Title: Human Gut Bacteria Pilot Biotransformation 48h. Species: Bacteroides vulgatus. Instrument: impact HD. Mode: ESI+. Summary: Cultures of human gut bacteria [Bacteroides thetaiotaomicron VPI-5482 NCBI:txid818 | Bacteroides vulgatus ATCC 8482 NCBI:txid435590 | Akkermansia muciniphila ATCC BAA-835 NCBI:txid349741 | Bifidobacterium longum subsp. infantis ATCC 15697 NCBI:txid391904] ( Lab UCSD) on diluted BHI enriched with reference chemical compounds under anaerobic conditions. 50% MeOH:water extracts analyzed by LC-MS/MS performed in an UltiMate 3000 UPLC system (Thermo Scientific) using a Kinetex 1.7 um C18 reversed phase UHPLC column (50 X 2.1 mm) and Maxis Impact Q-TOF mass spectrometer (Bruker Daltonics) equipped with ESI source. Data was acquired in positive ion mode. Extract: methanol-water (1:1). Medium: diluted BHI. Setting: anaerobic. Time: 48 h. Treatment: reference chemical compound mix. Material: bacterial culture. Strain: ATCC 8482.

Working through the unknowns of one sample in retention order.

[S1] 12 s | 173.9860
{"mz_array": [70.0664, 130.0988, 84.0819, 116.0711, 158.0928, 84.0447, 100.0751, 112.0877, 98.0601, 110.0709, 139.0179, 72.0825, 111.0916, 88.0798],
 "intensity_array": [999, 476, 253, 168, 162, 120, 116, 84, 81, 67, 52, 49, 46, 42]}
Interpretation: No confident formula. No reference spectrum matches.

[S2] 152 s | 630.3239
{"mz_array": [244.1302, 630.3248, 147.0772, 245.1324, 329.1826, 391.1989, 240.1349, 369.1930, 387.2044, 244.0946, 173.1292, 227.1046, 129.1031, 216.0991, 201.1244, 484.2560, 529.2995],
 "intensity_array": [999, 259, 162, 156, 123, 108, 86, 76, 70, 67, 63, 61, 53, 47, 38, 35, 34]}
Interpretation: Small ions: 173.1292 C8H17N2O2+, 147.0772 C5H11N2O3+, 129.1031 C6H13N2O+. No confident formula. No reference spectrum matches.

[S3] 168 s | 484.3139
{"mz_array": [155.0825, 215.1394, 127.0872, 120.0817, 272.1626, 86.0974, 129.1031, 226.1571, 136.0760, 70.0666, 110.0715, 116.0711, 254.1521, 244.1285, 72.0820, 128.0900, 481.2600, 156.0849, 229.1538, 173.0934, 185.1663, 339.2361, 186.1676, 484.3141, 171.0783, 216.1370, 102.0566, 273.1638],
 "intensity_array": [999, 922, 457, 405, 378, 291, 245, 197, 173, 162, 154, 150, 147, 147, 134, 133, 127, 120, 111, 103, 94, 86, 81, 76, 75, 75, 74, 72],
 "label": ["C7H11N2O2+", "C10H19N2O3+", "C6H11N2O+", "C8H10N+", "C12H22N3O4+", "C5H12N+", "C6H13N2O+", "C11H20N3O2+", "C8H10NO+", "", "C5H8N3+", "C5H10NO2+", "C12H20N3O3+", "", "C4H10N+", "", "", "", "", "C7H13N2O3+", "C10H21N2O+", "", "", "C23H42N5O6+ (precursor)", "C7H11N2O3+", "", "", ""]}
Interpretation: Likely formula C23H41N5O6 ([M+H]+, ion C23H42N5O6+). This scan alone may not settle the call. (p = 0.89).
Possible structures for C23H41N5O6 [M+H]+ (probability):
- 16% CC(C)CC(NC(=O)C(N)C(C)C)C(=O)NCC(=O)N1CCCC1C(=O)NC(C(=O)O)C(C)C
- 3% CCC(C)C(NC(=O)C(N)C(C)C)C(=O)NCC(=O)N1CCCC1C(=O)NC(C(=O)O)C(C)C (in silico)
- 81% not listed

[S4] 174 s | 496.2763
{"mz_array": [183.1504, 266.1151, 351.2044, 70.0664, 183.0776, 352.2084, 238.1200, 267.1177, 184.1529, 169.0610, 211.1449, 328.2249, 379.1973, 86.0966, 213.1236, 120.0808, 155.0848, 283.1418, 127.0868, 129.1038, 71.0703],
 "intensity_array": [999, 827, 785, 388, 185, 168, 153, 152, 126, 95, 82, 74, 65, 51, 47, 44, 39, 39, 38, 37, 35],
 "label": ["C10H19N2O+", "C12H16N3O4+", "C17H27N4O4+", "C4H8N+", "C8H11N2O3+", "", "C11H16N3O3+", "", "", "C7H9N2O3+", "C11H19N2O2+", "C16H30N3O4+", "", "C5H12N+", "", "C8H10N+", "", "", "", "", ""]}
Interpretation: Likely formula C23H37N5O7 ([M+H]+, ion C23H38N5O7+). (p = 0.79).
Possible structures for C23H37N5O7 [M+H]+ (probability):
- 9% CCC(C)C(NC(=O)C1CCCN1C(=O)CNC(=O)C1CCC(=O)N1)C(=O)NC(C(=O)O)C(C)C (in silico)
- 3% CC(C)CC(NC(=O)C1CCCN1C(=O)CNC(=O)C1CCC(=O)N1)C(=O)NC(C(=O)O)C(C)C (in silico)
- 88% not listed

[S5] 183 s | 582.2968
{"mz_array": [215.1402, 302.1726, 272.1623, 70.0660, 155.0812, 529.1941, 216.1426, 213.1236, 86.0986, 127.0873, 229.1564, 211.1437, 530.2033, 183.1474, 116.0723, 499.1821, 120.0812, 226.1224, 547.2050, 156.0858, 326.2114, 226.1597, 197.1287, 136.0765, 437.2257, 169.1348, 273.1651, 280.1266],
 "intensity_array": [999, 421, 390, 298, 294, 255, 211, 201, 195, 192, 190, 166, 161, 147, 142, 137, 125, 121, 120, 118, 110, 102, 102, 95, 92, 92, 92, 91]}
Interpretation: Small ions: 169.1348 C9H17N2O+, 136.0765 C8H10NO+, 127.0873 C6H11N2O+, 120.0812 C8H10N+, 70.0660 C4H8N+. No confident formula. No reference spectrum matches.

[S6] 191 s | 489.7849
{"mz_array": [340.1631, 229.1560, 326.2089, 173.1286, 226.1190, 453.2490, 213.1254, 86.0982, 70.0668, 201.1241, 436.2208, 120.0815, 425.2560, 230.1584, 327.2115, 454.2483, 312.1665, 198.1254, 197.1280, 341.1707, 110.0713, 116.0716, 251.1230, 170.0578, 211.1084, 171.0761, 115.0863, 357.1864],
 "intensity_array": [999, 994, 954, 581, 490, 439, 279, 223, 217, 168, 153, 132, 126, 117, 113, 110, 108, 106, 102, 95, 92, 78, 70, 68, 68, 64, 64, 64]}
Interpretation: Small ions: 120.0815 C8H10N+, 116.0716 C5H10NO2+. No confident formula. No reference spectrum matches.
